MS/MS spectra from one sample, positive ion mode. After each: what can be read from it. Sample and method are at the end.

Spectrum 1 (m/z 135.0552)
peakList = [(52.0300, 14), (53.0384, 100, "C4H5+ loss of C3H2N2O"), (54.0318, 11), (54.0467, 7), (63.0207, 7), (65.0255, 8), (65.0403, 27), (66.0329, 13, "C4H4N+ loss of C3H3NO"), (66.0449, 12), (69.0572, 3), (77.0367, 17), (78.0394, 7), (79.0408, 22), (80.0487, 58, "C5H6N+ loss of C2HNO"), (81.0462, 16), (81.9368, 8), (91.0532, 6), (92.0246, 7), (92.0471, 8), (93.0294, 9), (93.0556, 3), (94.0622, 13), (95.0720, 4), (96.0701, 7), (106.0500, 3), (107.0680, 4), (119.0332, 5), (120.0436, 3), (123.0599, 6)]
Best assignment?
Ion formula probably C7H7N2O+. (p = 0.61). Retention 0.9 min.
Candidates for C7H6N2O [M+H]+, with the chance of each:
- 21% 1,4-dihydrocyclopenta[b]pyrazin-5-one, O=c1ccc2[nH]cc[nH]c1=2
- 6% 1,5-dihydrobenzimidazol-4-one, O=C1CC=Cc2[nH]cnc21
- 73% none of these

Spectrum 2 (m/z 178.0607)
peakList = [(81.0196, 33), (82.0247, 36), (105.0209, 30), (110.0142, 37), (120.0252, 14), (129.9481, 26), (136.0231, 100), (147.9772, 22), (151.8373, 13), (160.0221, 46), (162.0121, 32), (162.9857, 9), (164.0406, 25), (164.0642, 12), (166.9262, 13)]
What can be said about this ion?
Ion formula probably C8H8N3O2+. This scan alone may not settle the call. Retention 0.8 min.

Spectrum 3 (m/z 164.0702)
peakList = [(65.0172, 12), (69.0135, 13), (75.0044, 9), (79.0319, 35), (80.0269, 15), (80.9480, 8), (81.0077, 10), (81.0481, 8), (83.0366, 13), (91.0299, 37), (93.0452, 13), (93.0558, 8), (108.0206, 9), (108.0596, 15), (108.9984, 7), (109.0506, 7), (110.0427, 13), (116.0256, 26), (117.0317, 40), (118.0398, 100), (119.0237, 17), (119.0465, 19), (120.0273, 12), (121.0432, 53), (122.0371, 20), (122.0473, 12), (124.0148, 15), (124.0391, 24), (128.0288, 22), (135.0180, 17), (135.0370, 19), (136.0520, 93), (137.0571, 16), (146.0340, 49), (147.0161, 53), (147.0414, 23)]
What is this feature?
Ion formula probably C9H10NO2+. Retention 0.8 min.

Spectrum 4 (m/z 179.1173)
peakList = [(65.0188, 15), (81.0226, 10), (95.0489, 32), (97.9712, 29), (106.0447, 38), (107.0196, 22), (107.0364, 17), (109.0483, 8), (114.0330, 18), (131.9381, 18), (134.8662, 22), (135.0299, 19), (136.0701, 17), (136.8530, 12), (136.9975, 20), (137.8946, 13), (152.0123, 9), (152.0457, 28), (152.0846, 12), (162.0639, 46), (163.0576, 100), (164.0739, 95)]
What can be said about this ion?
Ion formula probably C10H15N2O+. This ion alone may not settle the call. Retention 0.8 min.

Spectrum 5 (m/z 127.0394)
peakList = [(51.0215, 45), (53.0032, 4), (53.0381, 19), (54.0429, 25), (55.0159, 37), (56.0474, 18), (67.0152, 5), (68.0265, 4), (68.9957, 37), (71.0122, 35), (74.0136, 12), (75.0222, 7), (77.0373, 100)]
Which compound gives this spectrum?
Ion formula probably C6H7O3+. This scan alone may not settle the call. Retention 0.9 min.

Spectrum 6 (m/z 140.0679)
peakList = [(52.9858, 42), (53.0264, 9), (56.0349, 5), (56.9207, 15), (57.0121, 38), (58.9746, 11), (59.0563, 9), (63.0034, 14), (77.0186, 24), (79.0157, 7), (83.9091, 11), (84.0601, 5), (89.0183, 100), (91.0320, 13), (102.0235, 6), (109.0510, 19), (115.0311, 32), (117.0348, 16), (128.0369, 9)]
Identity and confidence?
Ion formula probably C5H11NNaO2+. This scan alone may not settle the call. Much of the strong signal is not assigned to this ion. Retention 0.8 min.

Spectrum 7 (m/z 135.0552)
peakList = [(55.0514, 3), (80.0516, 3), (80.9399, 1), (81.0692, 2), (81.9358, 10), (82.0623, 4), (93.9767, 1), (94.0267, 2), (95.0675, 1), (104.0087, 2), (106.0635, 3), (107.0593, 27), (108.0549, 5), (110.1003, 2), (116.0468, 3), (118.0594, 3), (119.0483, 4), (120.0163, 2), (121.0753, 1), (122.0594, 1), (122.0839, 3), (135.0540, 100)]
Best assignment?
Likely formula C7H6N2O ([M+H]+, ion C7H7N2O+). Retention 0.9 min.

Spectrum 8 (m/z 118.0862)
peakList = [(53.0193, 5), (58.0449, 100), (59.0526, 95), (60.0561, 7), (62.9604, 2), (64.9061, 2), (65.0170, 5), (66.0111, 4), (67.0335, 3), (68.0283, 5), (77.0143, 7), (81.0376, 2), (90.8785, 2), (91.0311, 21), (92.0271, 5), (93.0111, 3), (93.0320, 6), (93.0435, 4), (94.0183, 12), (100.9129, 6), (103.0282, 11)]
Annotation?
Ion formula probably C5H12NO2+. This scan alone may not settle the call. Much of the strong signal is not assigned to this ion. Retention 0.8 min.

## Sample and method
Source: Antarctic bacteria
Mass spectrometer: Agilent QTOF
Medium: GYA
Treatment: untreated control
Dataset: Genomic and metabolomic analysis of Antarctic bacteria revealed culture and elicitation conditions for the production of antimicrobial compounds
Tags: Metabolome, Antarctic, Bacteria
Accession: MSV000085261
